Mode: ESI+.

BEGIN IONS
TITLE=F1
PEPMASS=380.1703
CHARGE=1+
79.0549 24 C6H7+
81.0341 23 C5H5O+
91.0548 21 C7H7+
93.0704 100 C7H9+
94.0737 34
95.0860 47 C7H11+
112.0396 23 C5H6NO2+
123.0807 81 C8H11O+
126.0552 24 C6H8NO2+
135.0804 34 C9H11O+
138.0186 61 C6H4NO3+
154.0499 25 C7H8NO3+
156.0291 30 C6H6NO4+
198.1132 18 C10H16NO3+
218.1177 37 C13H16NO2+
219.1212 29
220.1228 36
232.0968 62 C13H14NO3+
242.1024 67 C11H16NO5+
248.1290 20 C14H18NO3+
318.1695 29 C18H24NO4+ (loss of CH2O3)
364.1708 68
END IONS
Likely formula C19H25NO7 ([M+H]+, ion C19H26NO7+). Retention time: 653 s.

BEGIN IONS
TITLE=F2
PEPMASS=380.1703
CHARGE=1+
79.0549 24 C6H7+
81.0341 25 C5H5O+
81.0705 20 C6H9+
91.0548 24 C7H7+
93.0704 100 C7H9+
94.0737 41
95.0861 50 C7H11+
123.0807 82 C8H11O+
126.0553 20 C6H8NO2+
135.0806 34 C9H11O+
136.0839 20
138.0187 66 C6H4NO3+
154.0500 26 C7H8NO3+
156.0291 30 C6H6NO4+
218.1179 35 C13H16NO2+
219.1211 25
220.1232 32
232.0971 61 C13H14NO3+
242.1023 68 C11H16NO5+
248.1296 20
318.1704 31 C18H24NO4+ (loss of CH2O3)
364.1704 71
END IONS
Likely formula C19H25NO7 ([M+H]+, ion C19H26NO7+). Retention time: 654 s.

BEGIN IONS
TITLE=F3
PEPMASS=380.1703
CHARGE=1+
79.0549 26 C6H7+
81.0342 28 C5H5O+
81.0706 23 C6H9+
91.0548 22 C7H7+
93.0704 100 C7H9+
94.0738 33
95.0861 47 C7H11+
123.0807 76 C8H11O+
126.0552 24 C6H8NO2+
135.0805 35 C9H11O+
138.0187 65 C6H4NO3+
154.0499 26 C7H8NO3+
156.0291 31 C6H6NO4+
198.1129 19 C10H16NO3+
218.1178 35 C13H16NO2+
219.1211 29
220.1230 34
232.0970 64 C13H14NO3+
242.1024 63 C11H16NO5+
248.1290 21 C14H18NO3+
318.1702 32 C18H24NO4+ (loss of CH2O3)
364.1705 77
END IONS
Likely formula C19H25NO7 ([M+H]+, ion C19H26NO7+). Retention time: 655 s.

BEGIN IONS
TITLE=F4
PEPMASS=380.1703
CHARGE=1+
79.0549 27 C6H7+
81.0341 21 C5H5O+
81.0705 22 C6H9+
88.0399 21 C3H6NO2+
91.0548 19 C7H7+
93.0704 100 C7H9+
94.0737 39
95.0861 47 C7H11+
123.0807 86 C8H11O+
126.0553 21 C6H8NO2+
135.0806 35 C9H11O+
136.0842 20
138.0187 54 C6H4NO3+
154.0499 25 C7H8NO3+
156.0293 25 C6H6NO4+
218.1179 32 C13H16NO2+
219.1208 26
220.1237 38
232.0971 58 C13H14NO3+
242.1023 60 C11H16NO5+
318.1700 28 C18H24NO4+ (loss of CH2O3)
364.1710 69
END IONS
Likely formula C19H25NO7 ([M+H]+, ion C19H26NO7+). Retention time: 657 s.

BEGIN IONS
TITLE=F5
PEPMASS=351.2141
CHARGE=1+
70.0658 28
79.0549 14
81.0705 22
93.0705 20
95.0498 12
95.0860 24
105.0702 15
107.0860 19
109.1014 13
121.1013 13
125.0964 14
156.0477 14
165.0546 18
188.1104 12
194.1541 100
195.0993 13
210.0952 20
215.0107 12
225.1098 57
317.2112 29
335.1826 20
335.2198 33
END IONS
Small ions: 125.0964 C8H13O+, 121.1013 C9H13+, 109.1014 C8H13+, 107.0860 C8H11+, 105.0702 C8H9+, 95.0860 C7H11+, 95.0498 C6H7O+, 93.0705 C7H9+, 81.0705 C6H9+, 79.0549 C6H7+, 70.0658 C4H8N+. Retention time: 658 s.

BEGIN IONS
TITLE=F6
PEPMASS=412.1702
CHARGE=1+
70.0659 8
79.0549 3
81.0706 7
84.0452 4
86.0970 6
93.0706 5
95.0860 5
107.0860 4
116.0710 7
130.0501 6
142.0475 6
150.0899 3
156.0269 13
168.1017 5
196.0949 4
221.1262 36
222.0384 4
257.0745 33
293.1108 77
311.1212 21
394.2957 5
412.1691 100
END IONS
Small ions: 130.0501 C5H8NO3+, 116.0710 C5H10NO2+, 107.0860 C8H11+, 95.0860 C7H11+, 93.0706 C7H9+, 86.0970 C5H12N+. Retention time: 659 s.

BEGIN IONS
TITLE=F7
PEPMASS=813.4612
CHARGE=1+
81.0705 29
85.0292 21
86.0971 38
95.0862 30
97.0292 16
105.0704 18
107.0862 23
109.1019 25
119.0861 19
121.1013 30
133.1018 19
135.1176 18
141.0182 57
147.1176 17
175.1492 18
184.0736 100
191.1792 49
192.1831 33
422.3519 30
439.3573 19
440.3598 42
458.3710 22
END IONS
Small ions: 147.1176 C11H15+, 135.1176 C10H15+, 133.1018 C10H13+, 121.1013 C9H13+, 119.0861 C9H11+, 109.1019 C8H13+, 107.0862 C8H11+, 105.0704 C8H9+, 97.0292 C5H5O2+, 95.0862 C7H11+, 86.0971 C5H12N+, 81.0705 C6H9+. Retention time: 660 s.

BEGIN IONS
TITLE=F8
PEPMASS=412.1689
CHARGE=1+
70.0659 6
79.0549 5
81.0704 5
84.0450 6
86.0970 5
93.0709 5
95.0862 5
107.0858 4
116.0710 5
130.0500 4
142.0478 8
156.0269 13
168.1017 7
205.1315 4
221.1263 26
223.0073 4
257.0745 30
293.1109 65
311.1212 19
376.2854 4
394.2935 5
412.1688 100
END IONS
Small ions: 130.0500 C5H8NO3+, 116.0710 C5H10NO2+, 107.0858 C8H11+, 95.0862 C7H11+, 86.0970 C5H12N+, 84.0450 C4H6NO+, 81.0704 C6H9+, 79.0549 C6H7+. Retention time: 660 s.

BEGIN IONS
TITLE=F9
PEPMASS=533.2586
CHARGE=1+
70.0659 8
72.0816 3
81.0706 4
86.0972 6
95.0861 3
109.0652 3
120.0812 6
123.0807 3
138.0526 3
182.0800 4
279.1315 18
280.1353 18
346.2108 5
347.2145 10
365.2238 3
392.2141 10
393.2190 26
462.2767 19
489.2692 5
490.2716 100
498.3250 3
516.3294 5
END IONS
Small ions: 120.0812 C8H10N+, 86.0972 C5H12N+. Retention time: 664 s.

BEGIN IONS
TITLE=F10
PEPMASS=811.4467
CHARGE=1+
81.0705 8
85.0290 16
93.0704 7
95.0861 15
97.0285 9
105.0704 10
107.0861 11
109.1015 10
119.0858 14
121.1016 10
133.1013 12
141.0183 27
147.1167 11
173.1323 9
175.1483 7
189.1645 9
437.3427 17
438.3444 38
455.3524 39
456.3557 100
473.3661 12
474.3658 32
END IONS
Composition C42H67O15+; not identified further. Retention time: 665 s.

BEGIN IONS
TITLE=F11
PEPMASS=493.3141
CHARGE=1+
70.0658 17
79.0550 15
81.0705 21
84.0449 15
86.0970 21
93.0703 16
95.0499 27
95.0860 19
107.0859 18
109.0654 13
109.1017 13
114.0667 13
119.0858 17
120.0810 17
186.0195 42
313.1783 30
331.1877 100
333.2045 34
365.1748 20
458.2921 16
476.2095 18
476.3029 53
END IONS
Small ions: 120.0810 C8H10N+, 119.0858 C9H11+, 114.0667 C4H8N3O+, 109.1017 C8H13+, 109.0654 C7H9O+, 107.0859 C8H11+, 95.0860 C7H11+, 95.0499 C6H7O+, 93.0703 C7H9+, 86.0970 C5H12N+, 84.0449 C4H6NO+, 81.0705 C6H9+, 79.0550 C6H7+, 70.0658 C4H8N+. Retention time: 666 s.

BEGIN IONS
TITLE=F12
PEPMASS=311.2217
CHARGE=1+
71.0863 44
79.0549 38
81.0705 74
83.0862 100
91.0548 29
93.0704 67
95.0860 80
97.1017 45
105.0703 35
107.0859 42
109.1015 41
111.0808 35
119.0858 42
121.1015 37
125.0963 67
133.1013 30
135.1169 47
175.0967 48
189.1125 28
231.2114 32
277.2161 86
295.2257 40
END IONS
Small ions: 135.1169 C10H15+, 133.1013 C10H13+, 125.0963 C8H13O+, 121.1015 C9H13+, 119.0858 C9H11+, 111.0808 C7H11O+, 109.1015 C8H13+, 107.0859 C8H11+, 105.0703 C8H9+, 97.1017 C7H13+, 95.0860 C7H11+, 93.0704 C7H9+, 91.0548 C7H7+, 83.0862 C6H11+, 81.0705 C6H9+, 79.0549 C6H7+. Retention time: 669 s.

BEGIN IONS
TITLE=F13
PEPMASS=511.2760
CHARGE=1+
70.0659 100 C4H8N+
71.0692 22
72.0817 4
79.0548 4
81.0706 6 C6H9+
83.0862 4
86.0970 10 C5H12N+
93.0704 4
95.0498 5 C6H7O+
95.0860 6 C7H11+
97.1016 4 C7H13+
107.0860 5 C8H11+
116.0710 26 C5H10NO2+
117.0743 7
119.0860 5 C9H11+
125.0964 4
283.1285 12 C13H19N2O5+
284.1320 17
285.1347 14 C14H21O6+
293.2139 4
367.1676 5
388.1392 5
END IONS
Likely formula C24H38N4O8 ([M+H]+, ion C24H39N4O8+). This scan alone may not settle the call. Retention time: 671 s.

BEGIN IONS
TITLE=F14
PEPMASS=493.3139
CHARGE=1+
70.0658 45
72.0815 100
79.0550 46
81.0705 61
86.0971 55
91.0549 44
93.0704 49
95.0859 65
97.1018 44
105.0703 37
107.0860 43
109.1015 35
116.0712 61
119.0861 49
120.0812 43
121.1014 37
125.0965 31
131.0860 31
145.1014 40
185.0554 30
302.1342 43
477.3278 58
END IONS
Small ions: 145.1014 C11H13+, 131.0860 C10H11+, 125.0965 C8H13O+, 121.1014 C9H13+, 120.0812 C8H10N+, 119.0861 C9H11+, 116.0712 C5H10NO2+, 109.1015 C8H13+, 107.0860 C8H11+, 105.0703 C8H9+, 97.1018 C7H13+, 95.0859 C7H11+, 93.0704 C7H9+, 91.0549 C7H7+, 86.0971 C5H12N+, 81.0705 C6H9+, 72.0815 C4H10N+, 70.0658 C4H8N+. Retention time: 671 s.

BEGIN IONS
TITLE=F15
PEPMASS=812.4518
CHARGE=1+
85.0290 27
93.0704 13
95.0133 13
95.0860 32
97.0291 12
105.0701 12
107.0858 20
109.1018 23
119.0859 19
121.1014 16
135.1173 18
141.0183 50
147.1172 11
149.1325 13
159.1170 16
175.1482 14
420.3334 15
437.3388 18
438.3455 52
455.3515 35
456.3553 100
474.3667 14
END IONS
Composition C42H67O15+; not identified further. What was isolated is the M+1 isotope of that ion. Retention time: 672 s.

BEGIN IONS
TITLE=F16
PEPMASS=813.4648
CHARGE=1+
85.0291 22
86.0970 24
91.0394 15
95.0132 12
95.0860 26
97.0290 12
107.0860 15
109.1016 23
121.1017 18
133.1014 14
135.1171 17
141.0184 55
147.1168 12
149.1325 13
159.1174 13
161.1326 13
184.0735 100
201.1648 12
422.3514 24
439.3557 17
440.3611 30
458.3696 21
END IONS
Small ions: 161.1326 C12H17+, 159.1174 C12H15+, 149.1325 C11H17+, 147.1168 C11H15+, 141.0184 C6H5O4+, 135.1171 C10H15+, 133.1014 C10H13+, 121.1017 C9H13+, 109.1016 C8H13+, 107.0860 C8H11+, 97.0290 C5H5O2+, 95.0860 C7H11+, 95.0132 C5H3O2+, 91.0394 C3H7O3+, 86.0970 C5H12N+, 85.0291 C4H5O2+. Retention time: 674 s.

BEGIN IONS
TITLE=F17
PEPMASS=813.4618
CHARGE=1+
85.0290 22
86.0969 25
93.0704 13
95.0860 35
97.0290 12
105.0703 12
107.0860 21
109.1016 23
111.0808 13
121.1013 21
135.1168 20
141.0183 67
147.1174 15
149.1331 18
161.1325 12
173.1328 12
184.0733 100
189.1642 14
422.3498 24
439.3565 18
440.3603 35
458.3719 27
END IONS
Small ions: 173.1328 C13H17+, 161.1325 C12H17+, 149.1331 C11H17+, 147.1174 C11H15+, 135.1168 C10H15+, 121.1013 C9H13+, 111.0808 C7H11O+, 109.1016 C8H13+, 107.0860 C8H11+, 105.0703 C8H9+, 97.0290 C5H5O2+, 95.0860 C7H11+, 93.0704 C7H9+, 86.0969 C5H12N+, 85.0290 C4H5O2+. Retention time: 674 s.

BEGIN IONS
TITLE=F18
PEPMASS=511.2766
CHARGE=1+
70.0658 100 C4H8N+
71.0692 24
81.0706 8 C6H9+
84.0451 4
84.0814 3
86.0971 10 C5H12N+
91.0550 4 C7H7+
93.0705 5 C7H9+
95.0861 6 C7H11+
107.0861 4
109.1016 4 C8H13+
116.0710 25 C5H10NO2+
117.0744 7
119.0860 4 C9H11+
120.0811 5 C8H10N+
283.1291 11 C13H19N2O5+
284.1322 17
285.1340 20 C14H21O6+
350.2020 4
367.1644 5
388.1392 5
495.3145 5
END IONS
Likely formula C24H38N4O8 ([M+H]+, ion C24H39N4O8+). This scan alone may not settle the call. Retention time: 675 s.

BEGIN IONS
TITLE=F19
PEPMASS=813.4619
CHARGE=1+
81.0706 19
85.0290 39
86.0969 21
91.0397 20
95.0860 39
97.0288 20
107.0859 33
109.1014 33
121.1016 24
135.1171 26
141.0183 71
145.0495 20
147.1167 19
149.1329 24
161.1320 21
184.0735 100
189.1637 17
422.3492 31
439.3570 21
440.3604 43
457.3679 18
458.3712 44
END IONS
Small ions: 149.1329 C11H17+, 147.1167 C11H15+, 135.1171 C10H15+, 121.1016 C9H13+, 109.1014 C8H13+, 107.0859 C8H11+, 97.0288 C5H5O2+, 95.0860 C7H11+, 91.0397 C3H7O3+, 86.0969 C5H12N+, 85.0290 C4H5O2+. Retention time: 675 s.

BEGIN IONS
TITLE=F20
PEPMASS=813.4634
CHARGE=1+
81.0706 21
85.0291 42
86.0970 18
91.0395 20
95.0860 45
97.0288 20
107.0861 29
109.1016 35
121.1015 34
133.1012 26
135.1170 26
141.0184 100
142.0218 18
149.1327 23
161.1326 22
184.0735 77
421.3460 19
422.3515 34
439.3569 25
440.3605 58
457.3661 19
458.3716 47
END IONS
Small ions: 161.1326 C12H17+, 149.1327 C11H17+, 141.0184 C6H5O4+, 135.1170 C10H15+, 133.1012 C10H13+, 121.1015 C9H13+, 109.1016 C8H13+, 107.0861 C8H11+, 97.0288 C5H5O2+, 95.0860 C7H11+, 91.0395 C3H7O3+, 86.0970 C5H12N+, 85.0291 C4H5O2+, 81.0706 C6H9+. Retention time: 676 s.

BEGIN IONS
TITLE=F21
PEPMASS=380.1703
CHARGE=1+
79.0549 27 C6H7+
81.0706 17 C6H9+
88.0399 18 C3H6NO2+
91.0548 19 C7H7+
93.0704 100 C7H9+
94.0737 55
95.0860 14 C7H11+
105.0703 16 C8H9+
107.0495 20 C7H7O+
107.0860 14 C8H11+
135.0806 36 C9H11O+
136.0840 32
162.0631 16
179.0703 14 C10H11O3+
180.0740 13
200.0919 13 C9H14NO4+
202.1075 15 C9H16NO4+
218.1177 35 C13H16NO2+
219.1210 77
237.1312 27
273.1679 18
363.1637 39
END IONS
Tentative composition C19H26NO7+. Retention time: 678 s.

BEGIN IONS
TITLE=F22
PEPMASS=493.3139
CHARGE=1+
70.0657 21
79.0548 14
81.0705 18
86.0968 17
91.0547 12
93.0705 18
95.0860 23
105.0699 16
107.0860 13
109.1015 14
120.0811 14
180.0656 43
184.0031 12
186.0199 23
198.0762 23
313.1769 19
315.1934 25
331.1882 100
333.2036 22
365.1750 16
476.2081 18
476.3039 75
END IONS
Small ions: 120.0811 C8H10N+, 109.1015 C8H13+, 107.0860 C8H11+, 105.0699 C8H9+, 95.0860 C7H11+, 93.0705 C7H9+, 91.0547 C7H7+, 86.0968 C5H12N+, 81.0705 C6H9+, 79.0548 C6H7+, 70.0657 C4H8N+. Retention time: 678 s.

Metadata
Organism: Streptomyces pratensis
MS platform: Q Exactive
Medium: SY
Extract: PBS
Genotype: wild type
Data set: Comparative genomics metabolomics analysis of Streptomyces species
